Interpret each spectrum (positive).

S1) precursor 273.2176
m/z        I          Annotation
273.2174   999        C14H29N2O3+ (precursor)
232.0609   68
200.0824   50
197.1296   58
175.1447   286        C8H19N2O2+ (C6H10O lost)
152.0117   45
130.1231   80         C7H16NO+
130.0867   168        C6H12NO2+
116.0710   51         C5H10NO2+
114.1281   80         C7H16N+
95.0494    49         C6H7O+
92.0427    46
91.8898    82
90.9767    125
86.0965    101        C5H12N+
84.0810    333        C5H10N+
83.0495    51         C5H7O+
70.0656    65         C4H8N+
Assignment: C14H29N2O3+; most likely C14H28N2O3 as [M+H]+. No structure assigned. Likely class: Carboxylic acids and derivatives. tR 128 s.
Candidates for C14H28N2O3 [M+H]+, with the chance of each: CCCCCC(=O)NC(CCCCN(C)C)C(=O)O (in silico): 0.16; Lys-C8:0, CCCCCCCC(=O)NC(CCCCN)C(=O)O: 0.05; other: 0.79

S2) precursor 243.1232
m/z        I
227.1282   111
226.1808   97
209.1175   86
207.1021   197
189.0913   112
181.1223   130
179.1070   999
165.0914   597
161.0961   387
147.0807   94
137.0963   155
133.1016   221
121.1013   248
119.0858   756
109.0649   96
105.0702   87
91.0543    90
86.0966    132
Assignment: Losses from the precursor: 2 H2O to 207.1021, 3 H2O to 189.0913, CH2O2 + H2O to 179.1070. Small ions: 165.0914 C10H13O2+, 137.0963 C9H13O+, 133.1016 C10H13+, 121.1013 C9H13+, 119.0858 C9H11+, 109.0649 C7H9O+, 105.0702 C8H9+, 91.0543 C7H7+, 86.0966 C5H12N+. tR 160 s.

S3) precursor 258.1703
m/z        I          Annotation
258.1703   264        C13H24NO4+ (precursor)
246.0841   72
240.1603   125        C13H22NO3+ (H2O lost)
185.0959   59
164.0950   95
163.1477   69         C12H19+ (CH5NO4 lost)
126.0920   84         C7H12NO+
123.0812   61         C8H11O+
116.0709   999        C5H10NO2+
114.1049   65
107.0692   58
96.9688    71
86.0966    137        C5H12N+
83.0857    75         C6H11+
78.9519    59
70.0655    440        C4H8N+
66.0972    62
55.0548    121        C4H7+
Assignment: C13H24NO4+; most likely C13H23NO4 as [M+H]+. No structure assigned. tR 175 s.
Candidates for C13H23NO4 [M+H]+, with the chance of each: CCCCCC(O)CC(=O)N1CCCC1C(=O)O (in silico): 0.15; other: 0.85

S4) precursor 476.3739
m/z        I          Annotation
470.3940   73
459.3664   329
458.3631   999        C29H48NO3+ (H2O lost)
307.1443   50
233.8333   51
167.9926   47
133.9166   53
112.0759   392        C6H10NO+
102.9478   47
90.9766    45
77.8862    44
Assignment: Tentative composition C29H50NO4+. This scan alone may not settle the call. tR 212 s.

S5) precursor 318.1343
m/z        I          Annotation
299.1404   61
257.1292   73
202.0588   131
201.0554   999        C12H9O3+
194.1184   259        C11H16NO2+
183.7879   39
173.0601   54         C11H9O2+
135.1173   71         C10H15+
113.8836   44
111.0807   37
101.0600   51         C5H9O2+
97.0650    85         C6H9O+
91.0543    53         C7H7+
90.9769    67
80.9088    46
58.0657    34
54.9185    37
53.0639    39
Assignment: C17H20NO5+; most likely C17H19NO5 as [M+H]+. No structure assigned. tR 227 s.
Candidates for C17H19NO5 [M+H]+, with the chance of each: CC(C)C(NC(=O)C=CC=Cc1ccc2c(c1)OCO2)C(=O)O: 0.22; CC(CCNC(=O)C=CC=Cc1ccc2c(c1)OCO2)C(=O)O (in silico): 0.06; other: 0.72

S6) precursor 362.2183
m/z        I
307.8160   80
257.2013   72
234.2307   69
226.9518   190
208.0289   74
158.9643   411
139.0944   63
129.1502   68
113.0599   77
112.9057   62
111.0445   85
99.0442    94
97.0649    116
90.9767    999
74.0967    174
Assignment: Tentative composition C17H32NO7+. The call may need more than this one scan. Some main peaks are unassigned, so the spectrum may be mixed. tR 279 s.

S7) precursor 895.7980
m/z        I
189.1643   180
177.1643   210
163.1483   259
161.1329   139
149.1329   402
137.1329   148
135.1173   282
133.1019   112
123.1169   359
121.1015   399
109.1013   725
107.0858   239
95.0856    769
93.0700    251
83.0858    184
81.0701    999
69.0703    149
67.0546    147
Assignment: Small ions: 163.1483 C12H19+, 161.1329 C12H17+, 149.1329 C11H17+, 137.1329 C10H17+, 135.1173 C10H15+, 133.1019 C10H13+, 123.1169 C9H15+, 121.1015 C9H13+, 109.1013 C8H13+, 107.0858 C8H11+, 95.0856 C7H11+, 93.0700 C7H9+, 83.0858 C6H11+, 81.0701 C6H9+, 69.0703 C5H9+, 67.0546 C5H7+. tR 372 s.

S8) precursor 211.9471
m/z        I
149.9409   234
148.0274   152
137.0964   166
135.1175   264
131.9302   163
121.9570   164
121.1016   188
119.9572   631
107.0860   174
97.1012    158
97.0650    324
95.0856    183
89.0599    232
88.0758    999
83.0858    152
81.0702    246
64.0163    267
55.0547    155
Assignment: No annotation. tR 501 s.

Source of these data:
Sample origin: Homo sapiens
Acquired on: Q Exactive
Preparation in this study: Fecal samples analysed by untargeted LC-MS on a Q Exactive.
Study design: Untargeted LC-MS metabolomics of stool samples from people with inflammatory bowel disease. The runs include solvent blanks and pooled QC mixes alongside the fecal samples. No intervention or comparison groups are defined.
Material: feces
Clinical group: inflammatory bowel disease
Study: IBD Stool Samples Metabolomics
